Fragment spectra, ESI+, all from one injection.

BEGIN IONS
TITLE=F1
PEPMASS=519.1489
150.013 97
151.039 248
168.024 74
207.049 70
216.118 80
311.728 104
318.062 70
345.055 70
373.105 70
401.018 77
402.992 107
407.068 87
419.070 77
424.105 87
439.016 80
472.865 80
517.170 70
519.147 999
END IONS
Best ion formula, uncertain: C23H28NaO12+. Another ion of the same compound would help confirm this. Retention 3.1 min.

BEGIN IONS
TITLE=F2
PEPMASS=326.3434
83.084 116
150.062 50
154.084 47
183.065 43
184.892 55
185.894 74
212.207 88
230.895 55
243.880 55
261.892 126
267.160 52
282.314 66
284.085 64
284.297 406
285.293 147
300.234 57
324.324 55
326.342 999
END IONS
Best ion formula, uncertain: C21H44NO+. A better scan would help confirm this. Retention 8.3 min.

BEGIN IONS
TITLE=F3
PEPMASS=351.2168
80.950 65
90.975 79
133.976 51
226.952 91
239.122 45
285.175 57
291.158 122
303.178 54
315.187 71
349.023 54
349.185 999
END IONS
Best ion formula, uncertain: C20H31O5+. Much of the strong signal is not assigned to this ion. Retention 10.4 min.

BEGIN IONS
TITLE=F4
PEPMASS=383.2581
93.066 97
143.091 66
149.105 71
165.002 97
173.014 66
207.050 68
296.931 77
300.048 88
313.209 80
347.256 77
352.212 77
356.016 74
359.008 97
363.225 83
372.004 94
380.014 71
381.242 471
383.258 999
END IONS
Best ion formula, uncertain: C25H35O3+. Retention 5.2 min.

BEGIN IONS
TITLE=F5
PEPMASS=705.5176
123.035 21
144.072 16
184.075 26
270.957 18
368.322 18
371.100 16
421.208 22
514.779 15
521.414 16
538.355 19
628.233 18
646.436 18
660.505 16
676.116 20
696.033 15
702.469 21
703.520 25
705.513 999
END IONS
Best ion formula, uncertain: C37H74N2O8P+. Retention 7.7 min.

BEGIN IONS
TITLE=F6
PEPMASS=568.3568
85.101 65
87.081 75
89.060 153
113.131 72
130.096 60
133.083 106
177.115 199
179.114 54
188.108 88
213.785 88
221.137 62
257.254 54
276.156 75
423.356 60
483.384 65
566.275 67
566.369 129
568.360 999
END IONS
Fragments with one fitting formula: 89.060 C4H9O2+, 87.081 C5H11O+, 85.101 C6H13+. Often a marker: 89.060 (polyethylene glycol unit); isomers are possible. Formula: undetermined. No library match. Retention 7.8 min.

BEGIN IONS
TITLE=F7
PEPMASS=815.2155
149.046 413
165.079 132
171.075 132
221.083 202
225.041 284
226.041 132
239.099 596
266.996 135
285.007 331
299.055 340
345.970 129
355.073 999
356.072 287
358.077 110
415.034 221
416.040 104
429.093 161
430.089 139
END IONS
Likely siloxane background ion. A better scan would help confirm this. Retention 9.3 min.

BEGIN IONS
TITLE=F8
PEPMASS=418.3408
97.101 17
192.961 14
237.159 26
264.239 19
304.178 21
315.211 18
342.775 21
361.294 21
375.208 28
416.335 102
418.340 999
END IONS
Best ion formula, uncertain: C23H45N3NaO2+. Another ion of the same compound would help confirm this. Retention 7.2 min.

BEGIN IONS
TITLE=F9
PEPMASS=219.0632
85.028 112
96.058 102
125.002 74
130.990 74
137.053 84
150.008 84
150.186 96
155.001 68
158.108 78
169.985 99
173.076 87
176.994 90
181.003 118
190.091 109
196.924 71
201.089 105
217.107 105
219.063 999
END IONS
Ion formula C10H12NaO4+; adduct and structure open. Another ion of the same compound would help confirm this. Retention 1.9 min.

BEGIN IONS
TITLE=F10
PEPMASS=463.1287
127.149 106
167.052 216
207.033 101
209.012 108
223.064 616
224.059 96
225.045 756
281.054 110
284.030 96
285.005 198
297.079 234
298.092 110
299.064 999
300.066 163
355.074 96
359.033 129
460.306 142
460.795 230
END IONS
Formula candidates: C20H23N4O7S+ (83% of fragment height). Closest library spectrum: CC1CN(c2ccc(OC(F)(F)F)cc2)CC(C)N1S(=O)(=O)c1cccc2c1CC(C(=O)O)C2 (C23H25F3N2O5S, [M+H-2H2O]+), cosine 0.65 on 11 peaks; too weak to name it. Retention 6.8 min.
